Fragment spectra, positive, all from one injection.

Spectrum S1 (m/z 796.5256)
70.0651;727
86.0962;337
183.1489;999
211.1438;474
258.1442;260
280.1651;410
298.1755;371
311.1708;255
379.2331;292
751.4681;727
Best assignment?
Neutral losses: C2H7N to 751.4681. Low-mass fragments fit 86.0962 C5H12N+, 70.0651 C4H8N+. No confident formula. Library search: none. Eluted at 5.1 min.

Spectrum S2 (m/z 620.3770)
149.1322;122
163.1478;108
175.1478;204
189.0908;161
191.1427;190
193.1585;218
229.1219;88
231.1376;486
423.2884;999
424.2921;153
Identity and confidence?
Ion formula probably C34H54NO9+. This ion alone may not settle the call. (p = 0.77). Eluted at 5.1 min.
Peaks:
- 423.2884 C28H39O3+
- 231.1376 C15H19O2+
- 229.1219 C15H17O2+
- 193.1585 C13H21O+
- 191.1427 C13H19O+
- 189.0908 C12H13O2+
- 175.1478 C13H19+
- 163.1478 C12H19+
- 149.1322 C11H17+

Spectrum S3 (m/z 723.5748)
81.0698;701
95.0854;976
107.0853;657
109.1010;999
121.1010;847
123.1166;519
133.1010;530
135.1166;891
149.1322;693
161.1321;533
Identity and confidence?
Candidate ion formulas, none certain: C43H79O8+ (score 0.85, explains 100%). Top candidate: [M+H]+ of C43H78O8. Under C43H79O8+: main product ions: 161.1321 C12H17+, 149.1322 C11H17+, 135.1166 C10H15+, 133.1010 C10H13+, 123.1166 C9H15+, 121.1010 C9H13+, 109.1010 C8H13+, 107.0853 C8H11+, 95.0854 C7H11+, 81.0698 C6H9+. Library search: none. Eluted at 5.1 min.

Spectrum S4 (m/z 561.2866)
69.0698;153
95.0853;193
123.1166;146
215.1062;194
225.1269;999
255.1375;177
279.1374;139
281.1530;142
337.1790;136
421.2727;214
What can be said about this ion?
Low-mass fragments fit 123.1166 C9H15+, 95.0853 C7H11+, 69.0698 C5H9+. Candidate ion formulas, none certain: C31H45O7S+ (score 0.23, explains 96%). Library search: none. Eluted at 5.1 min.

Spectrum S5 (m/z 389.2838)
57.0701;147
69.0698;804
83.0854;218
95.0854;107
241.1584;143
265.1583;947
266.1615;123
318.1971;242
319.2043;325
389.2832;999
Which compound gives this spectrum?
Candidate ion formulas, none certain: C28H37O+ (score 0.72, explains 95%). Under C28H37O+: main product ions: 319.2043 C23H27O+, 265.1583 C19H21O+, 241.1584 C17H21O+, 95.0854 C7H11+, 83.0854 C6H11+, 69.0698 C5H9+, 57.0701 C4H9+. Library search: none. Eluted at 5.1 min.

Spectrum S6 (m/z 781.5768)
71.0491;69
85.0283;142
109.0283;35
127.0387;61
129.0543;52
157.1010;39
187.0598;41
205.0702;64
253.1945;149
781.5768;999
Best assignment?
Low-mass fragments fit 157.1010 C12H13+, 129.0543 C6H9O3+, 127.0387 C6H7O3+, 109.0283 C6H5O2+, 85.0283 C4H5O2+, 71.0491 C4H7O+. No confident formula. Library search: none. Eluted at 5.2 min.

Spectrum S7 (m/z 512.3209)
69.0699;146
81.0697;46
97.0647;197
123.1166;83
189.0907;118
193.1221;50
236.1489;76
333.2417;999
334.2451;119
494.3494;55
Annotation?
Ion C27H46NO8+, likely [M+NH4]+ of C27H42O8; structure open. (p = 0.77). Eluted at 5.2 min.
Peaks:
- 333.2417 C21H33O3+
- 236.1489 C10H22NO5+
- 193.1221 C12H17O2+
- 189.0907 C12H13O2+
- 123.1166 C9H15+
- 97.0647 C6H9O+
- 81.0697 C6H9+
- 69.0699 C5H9+

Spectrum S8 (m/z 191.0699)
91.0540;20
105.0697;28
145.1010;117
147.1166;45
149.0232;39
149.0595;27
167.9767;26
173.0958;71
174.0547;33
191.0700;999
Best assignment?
Ion formula probably C11H11O3+. A better scan would help confirm this. Eluted at 5.2 min.

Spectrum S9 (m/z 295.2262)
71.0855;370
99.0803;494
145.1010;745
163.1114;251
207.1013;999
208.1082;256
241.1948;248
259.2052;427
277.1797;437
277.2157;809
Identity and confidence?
Composition C18H31O3+; not identified further. (p = 1.00). Eluted at 5.2 min.
Peaks:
- 277.2157 C18H29O2+
- 259.2052 C18H27O+
- 241.1948 C18H25+
- 163.1114 C11H15O+
- 145.1010 C11H13+
- 99.0803 C6H11O+
- 71.0855 C5H11+

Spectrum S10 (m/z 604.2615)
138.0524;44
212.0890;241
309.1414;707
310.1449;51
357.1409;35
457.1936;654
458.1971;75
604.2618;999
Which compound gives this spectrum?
Ion C31H39N3NaO8+, likely [M+Na]+ of C31H39N3O8; structure open. (p = 0.78). Eluted at 5.2 min.
Peaks:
- 604.2618 C31H39N3NaO8+ (precursor)
- 457.1936 C22H30N2NaO7+
- 357.1409 C17H22N2NaO5+
- 309.1414 C13H22N2NaO5+
- 212.0890 C8H15NNaO4+
- 138.0524 C5H9NNaO2+

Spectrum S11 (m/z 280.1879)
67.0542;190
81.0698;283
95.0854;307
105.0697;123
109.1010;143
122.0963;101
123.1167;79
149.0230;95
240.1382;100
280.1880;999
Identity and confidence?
Low-mass fragments fit 123.1167 C9H15+, 109.1010 C8H13+, 95.0854 C7H11+, 81.0698 C6H9+, 67.0542 C5H7+. Candidate ion formulas, none certain: C14H27NNaO3+ (score 0.09, explains 91%). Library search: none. Eluted at 5.2 min.

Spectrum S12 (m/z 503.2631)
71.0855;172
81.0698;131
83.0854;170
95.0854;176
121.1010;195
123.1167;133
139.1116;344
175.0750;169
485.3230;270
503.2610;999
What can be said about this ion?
Ion formula probably C28H39O8+. (p = 0.83). Eluted at 5.2 min.
Peaks:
- 503.2610 C28H39O8+ (precursor)
- 175.0750 C11H11O2+
- 139.1116 C9H15O+
- 123.1167 C9H15+
- 121.1010 C9H13+
- 95.0854 C7H11+
- 83.0854 C6H11+
- 81.0698 C6H9+
- 71.0855 C5H11+

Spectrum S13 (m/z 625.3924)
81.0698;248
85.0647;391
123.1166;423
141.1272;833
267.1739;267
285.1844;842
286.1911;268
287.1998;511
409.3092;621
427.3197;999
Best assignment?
Ion C34H57O10+, likely [M+H]+ of C34H56O10; structure open. (p = 0.76). Eluted at 5.2 min.
Peaks:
- 427.3197 C28H43O3+
- 287.1998 C19H27O2+
- 285.1844 C19H25O2+
- 267.1739 C19H23O+
- 141.1272 C9H17O+
- 123.1166 C9H15+
- 85.0647 C5H9O+
- 81.0698 C6H9+

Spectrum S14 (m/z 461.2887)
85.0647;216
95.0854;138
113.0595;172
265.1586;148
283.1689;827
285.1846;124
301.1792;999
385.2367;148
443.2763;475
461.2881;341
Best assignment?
Ion C27H41O6+, likely [M+H]+ of C27H40O6; structure open. (p = 0.72). Eluted at 5.2 min.
Peaks:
- 461.2881 C27H41O6+ (precursor)
- 385.2367 C24H33O4+
- 301.1792 C19H25O3+
- 285.1846 C19H25O2+
- 283.1689 C19H23O2+
- 113.0595 C6H9O2+
- 95.0854 C7H11+
- 85.0647 C5H9O+

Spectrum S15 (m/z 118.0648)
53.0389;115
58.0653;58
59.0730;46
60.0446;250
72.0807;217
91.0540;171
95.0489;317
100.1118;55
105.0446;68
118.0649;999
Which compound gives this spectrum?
Ion formula probably C8H8N+. Eluted at 5.3 min.

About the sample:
Source: Alternaria
Mass spectrometer: Q Exactive
Sample: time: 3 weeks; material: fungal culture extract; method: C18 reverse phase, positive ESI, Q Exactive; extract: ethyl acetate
Dataset: Chemical and Genetic Fungal Diversity
Tags: LCMS, ALTERNARIA
